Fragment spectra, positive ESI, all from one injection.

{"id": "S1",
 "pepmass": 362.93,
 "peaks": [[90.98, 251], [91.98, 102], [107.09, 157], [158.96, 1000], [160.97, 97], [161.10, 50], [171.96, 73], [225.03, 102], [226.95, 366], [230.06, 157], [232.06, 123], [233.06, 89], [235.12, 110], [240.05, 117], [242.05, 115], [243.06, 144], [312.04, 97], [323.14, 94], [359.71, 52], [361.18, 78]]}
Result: Likely inorganic or metal-containing ion. Confidence 0.80. Retention time: 754 s.

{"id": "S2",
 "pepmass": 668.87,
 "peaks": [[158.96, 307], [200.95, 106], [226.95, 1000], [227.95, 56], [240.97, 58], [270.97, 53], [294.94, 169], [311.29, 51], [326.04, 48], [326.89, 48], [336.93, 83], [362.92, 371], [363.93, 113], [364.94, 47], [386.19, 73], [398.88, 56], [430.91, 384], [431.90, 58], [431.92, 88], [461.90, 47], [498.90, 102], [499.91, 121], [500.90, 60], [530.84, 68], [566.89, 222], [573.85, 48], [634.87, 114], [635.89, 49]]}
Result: Likely inorganic or metal-containing ion. Confidence 0.80. Retention time: 785 s.

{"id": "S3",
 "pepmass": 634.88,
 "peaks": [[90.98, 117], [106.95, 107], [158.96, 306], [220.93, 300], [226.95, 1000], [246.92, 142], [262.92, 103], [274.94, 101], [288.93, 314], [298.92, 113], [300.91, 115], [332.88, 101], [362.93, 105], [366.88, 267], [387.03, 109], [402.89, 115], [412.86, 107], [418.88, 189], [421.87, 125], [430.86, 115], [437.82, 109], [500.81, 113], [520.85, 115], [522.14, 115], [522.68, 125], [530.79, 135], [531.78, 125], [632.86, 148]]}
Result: Likely inorganic or metal-containing ion. A better scan would help confirm this. Confidence 0.78. Retention time: 794 s.

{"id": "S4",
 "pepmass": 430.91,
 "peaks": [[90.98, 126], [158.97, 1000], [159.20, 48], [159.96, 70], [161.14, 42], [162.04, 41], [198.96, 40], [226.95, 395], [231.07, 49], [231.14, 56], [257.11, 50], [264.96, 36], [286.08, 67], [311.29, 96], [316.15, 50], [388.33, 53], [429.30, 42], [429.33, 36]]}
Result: Likely inorganic or metal-containing ion. Confidence 0.80. Retention time: 761 s.

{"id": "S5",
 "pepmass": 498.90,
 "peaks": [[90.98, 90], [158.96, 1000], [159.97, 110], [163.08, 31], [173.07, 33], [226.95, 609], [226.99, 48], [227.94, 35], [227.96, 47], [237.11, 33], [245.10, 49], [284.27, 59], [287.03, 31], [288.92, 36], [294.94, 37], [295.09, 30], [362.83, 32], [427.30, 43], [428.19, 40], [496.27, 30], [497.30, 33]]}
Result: Likely inorganic or metal-containing ion. Confidence 0.80. Retention time: 748 s.

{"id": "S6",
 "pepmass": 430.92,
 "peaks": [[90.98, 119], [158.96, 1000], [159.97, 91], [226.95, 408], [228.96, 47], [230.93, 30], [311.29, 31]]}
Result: Likely inorganic or metal-containing ion. Confidence 0.80. Retention time: 789 s.

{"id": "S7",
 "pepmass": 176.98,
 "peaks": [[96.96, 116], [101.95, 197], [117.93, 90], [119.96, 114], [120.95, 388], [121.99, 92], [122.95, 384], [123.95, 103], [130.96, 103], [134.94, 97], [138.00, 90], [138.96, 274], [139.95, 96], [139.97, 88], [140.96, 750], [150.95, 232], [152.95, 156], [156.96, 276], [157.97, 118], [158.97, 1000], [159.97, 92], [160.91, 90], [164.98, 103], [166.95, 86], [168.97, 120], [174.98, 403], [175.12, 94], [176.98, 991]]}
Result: Likely inorganic or metal-containing ion. Confidence 0.80. Retention time: 837 s.

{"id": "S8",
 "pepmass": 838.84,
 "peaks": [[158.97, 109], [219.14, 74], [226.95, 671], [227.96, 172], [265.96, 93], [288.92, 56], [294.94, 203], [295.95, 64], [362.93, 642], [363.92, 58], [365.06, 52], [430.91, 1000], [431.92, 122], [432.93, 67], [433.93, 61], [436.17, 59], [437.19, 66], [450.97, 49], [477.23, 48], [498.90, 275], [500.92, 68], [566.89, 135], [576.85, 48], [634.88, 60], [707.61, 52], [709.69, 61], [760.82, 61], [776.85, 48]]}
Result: Probably not a sample metabolite as such: salt cluster ion, C12H12O24Na13+. Confidence 0.71. Retention time: 760 s.

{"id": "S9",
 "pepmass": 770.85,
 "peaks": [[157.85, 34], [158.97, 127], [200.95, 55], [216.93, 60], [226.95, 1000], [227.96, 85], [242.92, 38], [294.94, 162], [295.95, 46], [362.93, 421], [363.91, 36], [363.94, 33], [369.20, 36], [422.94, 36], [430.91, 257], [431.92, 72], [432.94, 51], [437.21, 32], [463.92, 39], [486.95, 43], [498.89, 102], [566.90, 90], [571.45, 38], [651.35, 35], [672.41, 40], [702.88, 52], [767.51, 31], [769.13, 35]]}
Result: Probably not a sample metabolite as such: salt cluster ion, C11H7O18F6Na10+. Confidence 0.90. Retention time: 769 s.

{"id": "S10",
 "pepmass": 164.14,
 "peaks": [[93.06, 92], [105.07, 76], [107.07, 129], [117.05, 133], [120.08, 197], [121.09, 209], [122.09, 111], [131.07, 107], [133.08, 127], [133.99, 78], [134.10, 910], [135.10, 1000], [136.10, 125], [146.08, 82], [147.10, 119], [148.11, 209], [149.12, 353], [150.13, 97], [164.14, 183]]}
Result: C11H18N+; most likely C11H17N as [M+H]+. No structure assigned. Confidence 0.76. Retention time: 756 s.

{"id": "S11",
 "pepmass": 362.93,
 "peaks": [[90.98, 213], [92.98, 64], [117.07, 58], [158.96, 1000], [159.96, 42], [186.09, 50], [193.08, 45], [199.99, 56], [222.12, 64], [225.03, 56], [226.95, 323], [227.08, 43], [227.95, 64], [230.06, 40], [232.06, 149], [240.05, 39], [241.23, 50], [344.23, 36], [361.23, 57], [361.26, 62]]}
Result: Probably not a sample metabolite as such: salt cluster ion, C5H5O10Na6+. Confidence 0.97. Retention time: 789 s.

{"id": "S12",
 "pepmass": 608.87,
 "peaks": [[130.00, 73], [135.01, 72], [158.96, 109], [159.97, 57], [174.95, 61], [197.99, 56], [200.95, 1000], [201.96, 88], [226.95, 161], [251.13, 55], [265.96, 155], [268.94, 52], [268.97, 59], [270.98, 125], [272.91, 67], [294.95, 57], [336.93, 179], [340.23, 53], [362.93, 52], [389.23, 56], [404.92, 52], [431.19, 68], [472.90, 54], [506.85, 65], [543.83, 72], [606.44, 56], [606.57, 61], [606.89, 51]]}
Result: Likely inorganic or metal-containing ion. A better scan would help confirm this. Confidence 0.78. Retention time: 781 s.

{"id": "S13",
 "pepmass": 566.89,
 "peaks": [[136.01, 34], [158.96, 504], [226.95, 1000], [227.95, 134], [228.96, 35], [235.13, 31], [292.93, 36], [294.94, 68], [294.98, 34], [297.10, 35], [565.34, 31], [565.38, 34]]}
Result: Likely inorganic or metal-containing ion. Confidence 0.80. Retention time: 725 s.

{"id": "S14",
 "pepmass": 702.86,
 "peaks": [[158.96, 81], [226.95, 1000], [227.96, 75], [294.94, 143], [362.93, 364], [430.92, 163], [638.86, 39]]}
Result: Probably not a sample metabolite as such: salt cluster ion, C7H14O21P2Na9+. A better scan would help confirm this. Confidence 0.71. Retention time: 746 s.

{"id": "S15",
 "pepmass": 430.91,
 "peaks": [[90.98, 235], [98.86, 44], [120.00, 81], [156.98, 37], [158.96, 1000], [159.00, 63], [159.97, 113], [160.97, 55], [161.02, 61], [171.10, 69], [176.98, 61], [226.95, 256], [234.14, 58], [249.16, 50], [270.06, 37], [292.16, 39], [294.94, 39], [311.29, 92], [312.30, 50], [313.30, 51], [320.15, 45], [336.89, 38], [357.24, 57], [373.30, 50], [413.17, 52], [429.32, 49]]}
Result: Likely inorganic or metal-containing ion. Confidence 0.80. Retention time: 726 s.

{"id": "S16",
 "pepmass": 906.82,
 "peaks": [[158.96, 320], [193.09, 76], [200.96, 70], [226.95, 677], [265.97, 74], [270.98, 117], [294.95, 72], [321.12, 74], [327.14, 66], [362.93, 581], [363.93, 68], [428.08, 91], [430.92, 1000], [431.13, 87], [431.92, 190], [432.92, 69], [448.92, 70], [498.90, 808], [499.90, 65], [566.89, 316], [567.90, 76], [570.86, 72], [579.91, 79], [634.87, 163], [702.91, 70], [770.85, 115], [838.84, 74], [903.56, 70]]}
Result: Probably not a sample metabolite as such: salt cluster ion, C13H13O26Na14+. Confidence 0.64. Retention time: 772 s.

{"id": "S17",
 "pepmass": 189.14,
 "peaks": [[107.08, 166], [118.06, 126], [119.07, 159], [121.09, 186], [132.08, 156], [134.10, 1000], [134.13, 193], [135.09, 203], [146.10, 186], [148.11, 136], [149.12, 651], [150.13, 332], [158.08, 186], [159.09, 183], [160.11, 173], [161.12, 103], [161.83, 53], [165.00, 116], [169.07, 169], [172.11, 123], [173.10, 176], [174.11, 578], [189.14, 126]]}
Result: Tentative composition C12H17N2+. Confidence 0.79. Retention time: 765 s.
Chance of each structure for C12H16N2 [M+H]+: Ipidacrine, Nc1c2c(nc3c1CCC3)CCCC2 0.08; Cc1cccc(C)c1N1C=CNCC1 (in silico) 0.03; not listed 0.89

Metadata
Organism or sample type: Acropora yongei
Acquired on: maXis
This injection: method: C18 UPLC, positive ESI, maXis Q-TOF; material: coral tissue extract; extract: 70% methanol
Project: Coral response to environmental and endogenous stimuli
Keywords: coral, bleaching, growth, ontogeny
